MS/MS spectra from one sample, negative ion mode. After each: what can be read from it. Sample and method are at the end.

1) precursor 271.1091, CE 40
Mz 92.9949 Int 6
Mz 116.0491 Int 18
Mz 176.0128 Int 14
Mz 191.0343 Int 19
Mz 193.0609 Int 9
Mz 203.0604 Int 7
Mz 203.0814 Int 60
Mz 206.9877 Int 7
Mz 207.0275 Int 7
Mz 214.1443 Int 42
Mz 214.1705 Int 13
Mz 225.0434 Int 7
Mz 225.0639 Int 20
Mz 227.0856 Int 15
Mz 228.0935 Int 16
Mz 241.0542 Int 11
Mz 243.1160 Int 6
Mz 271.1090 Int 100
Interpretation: No formula scored well. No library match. The spectrum may be mixed. Eluted at 5.2 min.

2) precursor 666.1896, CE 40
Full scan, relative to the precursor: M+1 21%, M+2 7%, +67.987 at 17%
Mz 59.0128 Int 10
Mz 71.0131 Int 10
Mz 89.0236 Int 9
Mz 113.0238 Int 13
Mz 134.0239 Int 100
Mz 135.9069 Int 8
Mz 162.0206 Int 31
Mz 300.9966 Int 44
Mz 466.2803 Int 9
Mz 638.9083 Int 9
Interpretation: No formula scored well. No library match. Eluted at 5.2 min.

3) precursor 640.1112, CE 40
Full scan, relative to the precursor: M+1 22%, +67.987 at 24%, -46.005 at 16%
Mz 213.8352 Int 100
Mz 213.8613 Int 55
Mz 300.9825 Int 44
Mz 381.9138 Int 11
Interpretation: Reads as inorganic or metal-containing ion. Eluted at 5.2 min.

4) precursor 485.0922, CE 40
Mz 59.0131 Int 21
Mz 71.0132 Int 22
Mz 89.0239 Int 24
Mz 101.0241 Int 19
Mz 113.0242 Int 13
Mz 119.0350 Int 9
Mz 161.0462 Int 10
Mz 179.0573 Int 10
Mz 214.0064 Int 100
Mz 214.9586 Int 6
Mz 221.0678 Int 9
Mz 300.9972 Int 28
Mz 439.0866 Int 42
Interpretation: No formula scored well. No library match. The spectrum may be mixed. Eluted at 5.2 min.

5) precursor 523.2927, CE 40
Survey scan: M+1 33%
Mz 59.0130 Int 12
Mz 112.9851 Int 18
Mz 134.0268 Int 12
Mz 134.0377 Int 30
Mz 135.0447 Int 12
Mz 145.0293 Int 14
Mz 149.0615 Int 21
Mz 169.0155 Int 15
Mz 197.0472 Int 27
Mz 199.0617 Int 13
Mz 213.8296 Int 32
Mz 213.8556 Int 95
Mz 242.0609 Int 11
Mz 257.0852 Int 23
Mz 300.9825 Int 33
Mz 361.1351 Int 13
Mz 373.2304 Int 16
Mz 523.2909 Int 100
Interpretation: No formula scored well. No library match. Eluted at 5.2 min.

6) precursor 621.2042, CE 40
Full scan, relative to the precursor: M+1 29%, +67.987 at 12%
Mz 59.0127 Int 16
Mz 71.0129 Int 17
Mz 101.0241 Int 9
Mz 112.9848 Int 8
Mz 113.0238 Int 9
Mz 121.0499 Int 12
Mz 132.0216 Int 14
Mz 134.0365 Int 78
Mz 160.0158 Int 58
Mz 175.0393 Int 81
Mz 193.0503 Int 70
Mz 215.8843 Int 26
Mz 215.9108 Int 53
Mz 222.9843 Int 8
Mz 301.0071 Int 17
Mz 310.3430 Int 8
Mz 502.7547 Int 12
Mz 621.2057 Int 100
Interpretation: No formula scored well. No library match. Eluted at 5.2 min.

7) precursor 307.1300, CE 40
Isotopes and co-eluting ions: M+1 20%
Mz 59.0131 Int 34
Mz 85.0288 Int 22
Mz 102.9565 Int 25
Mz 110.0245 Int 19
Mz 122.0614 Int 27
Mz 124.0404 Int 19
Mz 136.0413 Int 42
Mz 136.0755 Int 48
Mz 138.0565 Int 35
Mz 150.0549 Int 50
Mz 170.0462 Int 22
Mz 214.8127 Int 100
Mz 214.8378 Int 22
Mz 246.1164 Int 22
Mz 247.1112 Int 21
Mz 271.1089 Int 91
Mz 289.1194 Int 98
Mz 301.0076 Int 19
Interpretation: No formula scored well. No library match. Eluted at 5.2 min.

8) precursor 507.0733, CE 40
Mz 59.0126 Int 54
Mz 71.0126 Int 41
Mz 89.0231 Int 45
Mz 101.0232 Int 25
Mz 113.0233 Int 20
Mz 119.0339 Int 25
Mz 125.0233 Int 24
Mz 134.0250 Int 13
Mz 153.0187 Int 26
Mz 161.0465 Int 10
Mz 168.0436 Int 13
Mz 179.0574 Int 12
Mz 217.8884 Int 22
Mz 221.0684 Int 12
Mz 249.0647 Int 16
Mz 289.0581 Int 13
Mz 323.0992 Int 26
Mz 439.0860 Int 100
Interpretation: No formula scored well. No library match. The spectrum may be mixed. Eluted at 5.2 min.

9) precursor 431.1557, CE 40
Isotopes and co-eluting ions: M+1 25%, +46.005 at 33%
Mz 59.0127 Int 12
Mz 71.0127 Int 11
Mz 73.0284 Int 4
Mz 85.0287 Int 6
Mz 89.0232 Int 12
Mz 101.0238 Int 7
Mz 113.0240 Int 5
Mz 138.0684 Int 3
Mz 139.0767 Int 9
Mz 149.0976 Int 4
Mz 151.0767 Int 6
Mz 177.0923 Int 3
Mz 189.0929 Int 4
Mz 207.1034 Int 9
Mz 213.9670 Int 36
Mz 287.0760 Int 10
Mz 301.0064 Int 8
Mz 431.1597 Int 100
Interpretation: No formula scored well. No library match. Eluted at 5.2 min.

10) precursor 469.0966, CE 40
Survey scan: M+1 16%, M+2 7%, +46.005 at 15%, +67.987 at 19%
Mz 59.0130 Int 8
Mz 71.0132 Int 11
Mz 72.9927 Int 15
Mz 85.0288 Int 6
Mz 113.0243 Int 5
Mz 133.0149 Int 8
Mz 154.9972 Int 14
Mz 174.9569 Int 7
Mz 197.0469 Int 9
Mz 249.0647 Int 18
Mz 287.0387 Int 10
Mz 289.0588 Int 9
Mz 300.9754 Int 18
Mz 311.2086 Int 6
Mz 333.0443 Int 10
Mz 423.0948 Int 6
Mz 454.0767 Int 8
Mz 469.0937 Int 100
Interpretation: No formula scored well. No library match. Eluted at 5.2 min.

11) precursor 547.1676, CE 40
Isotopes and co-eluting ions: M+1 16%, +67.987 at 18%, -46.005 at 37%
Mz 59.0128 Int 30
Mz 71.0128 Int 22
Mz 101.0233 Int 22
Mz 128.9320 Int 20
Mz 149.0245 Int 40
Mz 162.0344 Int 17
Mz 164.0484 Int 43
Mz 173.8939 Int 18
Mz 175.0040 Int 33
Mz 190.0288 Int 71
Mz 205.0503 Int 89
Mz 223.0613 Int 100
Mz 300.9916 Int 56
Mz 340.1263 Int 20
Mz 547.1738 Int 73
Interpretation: Precursor loses C12H20O10 to 223.0613. No formula scored well. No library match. Eluted at 5.2 min.

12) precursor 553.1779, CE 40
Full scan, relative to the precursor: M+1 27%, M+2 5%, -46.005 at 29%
Mz 59.0126 Int 56 <C2H3O2->
Mz 71.0126 Int 38 <C3H3O2->
Mz 85.0293 Int 8 <C4H5O2->
Mz 89.0232 Int 53 <C3H5O3->
Mz 101.0232 Int 32 <C4H5O3->
Mz 113.0235 Int 20 <C5H5O3->
Mz 119.0339 Int 36 <C4H7O4->
Mz 125.0234 Int 28 <C6H5O3->
Mz 143.0355 Int 8
Mz 153.0183 Int 17 <C7H5O4->
Mz 161.0467 Int 10
Mz 168.0426 Int 19
Mz 179.0554 Int 27 <C6H11O6->
Mz 221.0664 Int 17
Mz 263.0816 Int 10
Mz 301.0048 Int 7
Mz 323.0984 Int 100
Mz 507.1797 Int 8
Interpretation: Composition C22H33O16-; not identified further. Eluted at 5.2 min.

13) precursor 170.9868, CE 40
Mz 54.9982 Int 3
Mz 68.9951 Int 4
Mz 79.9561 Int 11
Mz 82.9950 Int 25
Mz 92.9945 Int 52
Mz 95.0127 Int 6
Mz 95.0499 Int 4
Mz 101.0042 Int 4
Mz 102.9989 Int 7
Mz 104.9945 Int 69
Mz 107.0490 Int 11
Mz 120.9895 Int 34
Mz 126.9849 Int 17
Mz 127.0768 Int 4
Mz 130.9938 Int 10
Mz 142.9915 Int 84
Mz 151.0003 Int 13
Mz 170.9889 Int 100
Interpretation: Precursor loses CO to 142.9915. No formula scored well. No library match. The spectrum may be mixed. Eluted at 5.2 min.

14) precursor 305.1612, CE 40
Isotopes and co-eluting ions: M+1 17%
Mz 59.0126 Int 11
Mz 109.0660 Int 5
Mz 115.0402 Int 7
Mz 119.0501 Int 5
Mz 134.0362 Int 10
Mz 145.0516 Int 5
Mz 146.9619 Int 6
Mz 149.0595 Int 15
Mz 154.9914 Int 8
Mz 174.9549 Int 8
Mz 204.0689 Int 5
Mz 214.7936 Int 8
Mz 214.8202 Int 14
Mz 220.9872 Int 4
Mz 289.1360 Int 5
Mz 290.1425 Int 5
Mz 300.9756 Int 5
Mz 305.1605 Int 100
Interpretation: No formula scored well. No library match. Eluted at 5.2 min.

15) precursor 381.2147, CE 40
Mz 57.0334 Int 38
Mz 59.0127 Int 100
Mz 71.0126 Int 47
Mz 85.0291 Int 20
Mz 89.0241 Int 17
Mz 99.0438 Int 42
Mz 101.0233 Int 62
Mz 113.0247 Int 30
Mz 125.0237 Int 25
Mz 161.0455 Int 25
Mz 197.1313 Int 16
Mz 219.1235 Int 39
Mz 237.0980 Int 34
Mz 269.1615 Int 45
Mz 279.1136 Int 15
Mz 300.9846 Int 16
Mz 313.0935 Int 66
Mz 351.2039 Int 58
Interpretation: No formula scored well. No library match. The spectrum may be mixed. Eluted at 5.2 min.

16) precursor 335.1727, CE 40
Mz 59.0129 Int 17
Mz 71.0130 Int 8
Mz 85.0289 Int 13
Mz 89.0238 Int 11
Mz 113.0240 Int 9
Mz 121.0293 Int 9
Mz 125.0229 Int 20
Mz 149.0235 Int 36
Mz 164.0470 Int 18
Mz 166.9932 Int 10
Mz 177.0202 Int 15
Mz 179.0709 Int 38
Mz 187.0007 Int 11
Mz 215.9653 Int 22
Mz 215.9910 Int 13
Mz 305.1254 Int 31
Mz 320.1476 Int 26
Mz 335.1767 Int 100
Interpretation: No formula scored well. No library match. The spectrum may be mixed. Eluted at 5.2 min.

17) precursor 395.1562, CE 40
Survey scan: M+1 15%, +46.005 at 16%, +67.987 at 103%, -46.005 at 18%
Mz 57.0335 Int 49 <C3H5O->
Mz 59.0126 Int 45 <C2H3O2->
Mz 71.0131 Int 18 <C3H3O2->
Mz 85.0287 Int 12 <C4H5O2->
Mz 96.9599 Int 10
Mz 99.0441 Int 44 <C5H7O2->
Mz 101.0241 Int 37 <C4H5O3->
Mz 113.0239 Int 12 <C5H5O3->
Mz 125.0244 Int 19 <C6H5O3->
Mz 161.0463 Int 12
Mz 187.0389 Int 12 <C11H7O3->
Mz 214.9549 Int 100
Mz 215.0934 Int 17
Mz 233.1043 Int 11
Mz 251.1164 Int 34
Mz 301.0038 Int 26
Mz 331.2880 Int 10
Mz 395.1530 Int 51 <C16H27O11- (precursor)>
Interpretation: Tentative composition C16H27O11-. Eluted at 5.2 min.

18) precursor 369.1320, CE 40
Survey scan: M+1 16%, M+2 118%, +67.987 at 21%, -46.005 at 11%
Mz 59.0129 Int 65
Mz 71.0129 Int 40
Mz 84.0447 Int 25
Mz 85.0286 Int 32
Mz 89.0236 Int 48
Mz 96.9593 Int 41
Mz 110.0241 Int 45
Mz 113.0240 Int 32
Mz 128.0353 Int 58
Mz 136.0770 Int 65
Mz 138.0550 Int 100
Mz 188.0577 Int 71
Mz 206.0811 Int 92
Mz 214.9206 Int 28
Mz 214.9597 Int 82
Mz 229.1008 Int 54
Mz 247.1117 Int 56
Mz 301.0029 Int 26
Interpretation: No formula scored well. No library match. Eluted at 5.2 min.

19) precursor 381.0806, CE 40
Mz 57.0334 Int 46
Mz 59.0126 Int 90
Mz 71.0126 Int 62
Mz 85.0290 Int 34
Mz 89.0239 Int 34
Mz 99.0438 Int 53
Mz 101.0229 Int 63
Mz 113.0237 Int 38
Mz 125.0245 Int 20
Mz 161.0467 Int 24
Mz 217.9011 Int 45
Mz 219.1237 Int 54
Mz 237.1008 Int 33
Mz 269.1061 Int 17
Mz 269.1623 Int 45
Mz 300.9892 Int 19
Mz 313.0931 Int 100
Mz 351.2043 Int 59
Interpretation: Composition C15H18NaO10-; not identified further. Another ion of the same compound would help confirm this. The spectrum may be mixed. Eluted at 5.2 min.

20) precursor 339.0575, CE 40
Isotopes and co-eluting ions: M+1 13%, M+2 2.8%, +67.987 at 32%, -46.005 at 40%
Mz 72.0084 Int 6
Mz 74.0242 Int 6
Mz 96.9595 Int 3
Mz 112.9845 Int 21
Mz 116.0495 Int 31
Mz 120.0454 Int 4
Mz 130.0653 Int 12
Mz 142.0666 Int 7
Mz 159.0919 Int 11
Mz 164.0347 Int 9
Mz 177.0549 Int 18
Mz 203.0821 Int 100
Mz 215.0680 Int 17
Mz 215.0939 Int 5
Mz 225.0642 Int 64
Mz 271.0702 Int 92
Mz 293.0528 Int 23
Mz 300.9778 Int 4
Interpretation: No formula scored well. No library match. Eluted at 5.2 min.

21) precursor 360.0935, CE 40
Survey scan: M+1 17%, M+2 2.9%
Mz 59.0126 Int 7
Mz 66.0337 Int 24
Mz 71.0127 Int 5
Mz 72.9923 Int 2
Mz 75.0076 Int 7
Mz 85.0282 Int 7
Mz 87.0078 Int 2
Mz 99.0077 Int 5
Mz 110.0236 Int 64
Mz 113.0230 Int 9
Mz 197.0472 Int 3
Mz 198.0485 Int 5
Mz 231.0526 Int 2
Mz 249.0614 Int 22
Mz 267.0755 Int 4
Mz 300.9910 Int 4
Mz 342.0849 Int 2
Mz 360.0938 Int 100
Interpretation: No formula scored well. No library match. Eluted at 5.2 min.

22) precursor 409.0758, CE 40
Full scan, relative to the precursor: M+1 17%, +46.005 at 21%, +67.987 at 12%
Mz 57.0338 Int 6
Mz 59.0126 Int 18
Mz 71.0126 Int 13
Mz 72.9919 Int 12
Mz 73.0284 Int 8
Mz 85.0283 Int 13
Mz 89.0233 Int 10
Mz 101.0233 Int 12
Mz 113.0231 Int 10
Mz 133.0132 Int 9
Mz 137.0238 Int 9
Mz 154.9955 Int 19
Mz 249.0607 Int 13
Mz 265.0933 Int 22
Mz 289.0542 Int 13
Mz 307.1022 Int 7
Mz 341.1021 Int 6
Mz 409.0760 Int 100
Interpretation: No formula scored well. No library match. Eluted at 5.2 min.

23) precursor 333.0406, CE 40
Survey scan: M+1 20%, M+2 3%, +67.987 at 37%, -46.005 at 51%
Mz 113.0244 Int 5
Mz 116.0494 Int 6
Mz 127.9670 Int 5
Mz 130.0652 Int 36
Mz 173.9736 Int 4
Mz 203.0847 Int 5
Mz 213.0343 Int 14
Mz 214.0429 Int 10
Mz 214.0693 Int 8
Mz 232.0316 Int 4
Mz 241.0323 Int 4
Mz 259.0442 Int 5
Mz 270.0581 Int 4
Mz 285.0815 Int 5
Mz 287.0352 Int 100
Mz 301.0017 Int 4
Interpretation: No formula scored well. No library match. Eluted at 5.2 min.

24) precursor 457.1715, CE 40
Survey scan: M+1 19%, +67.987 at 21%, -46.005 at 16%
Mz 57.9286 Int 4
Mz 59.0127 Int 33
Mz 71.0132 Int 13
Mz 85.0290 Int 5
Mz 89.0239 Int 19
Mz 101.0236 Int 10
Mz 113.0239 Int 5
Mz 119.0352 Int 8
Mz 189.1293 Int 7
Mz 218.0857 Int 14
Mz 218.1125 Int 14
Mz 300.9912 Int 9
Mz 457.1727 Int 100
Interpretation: No formula scored well. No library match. Eluted at 5.2 min.

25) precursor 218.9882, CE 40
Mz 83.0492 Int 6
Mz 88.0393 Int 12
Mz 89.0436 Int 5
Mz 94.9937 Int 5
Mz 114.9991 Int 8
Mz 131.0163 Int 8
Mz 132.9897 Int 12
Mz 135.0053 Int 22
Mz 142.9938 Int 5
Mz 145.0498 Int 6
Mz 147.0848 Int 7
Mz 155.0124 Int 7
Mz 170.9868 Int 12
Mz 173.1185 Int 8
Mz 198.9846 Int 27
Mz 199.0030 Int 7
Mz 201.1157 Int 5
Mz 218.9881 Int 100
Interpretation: Tentative composition C6HF6O2-. Another ion of the same compound would help confirm this. The spectrum may be mixed. Eluted at 5.2 min.

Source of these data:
Organism or sample type: Triticum aestivum
Instrument: Thermo Q Exactive HF-X Orbitrap
Preparation in this study: Grains (100 mg) ground in liquid nitrogen, extracted with 80% methanol, diluted to 53% methanol. Hypersil Gold C18 column, 12-min gradient, Q Exactive HF-X, positive and negative polarity.
Sample metadata: method: negative polarity, C18; extract: 80% methanol; material: grain; strain: Zhengmai 7698; cultivar: ZM7698
Title: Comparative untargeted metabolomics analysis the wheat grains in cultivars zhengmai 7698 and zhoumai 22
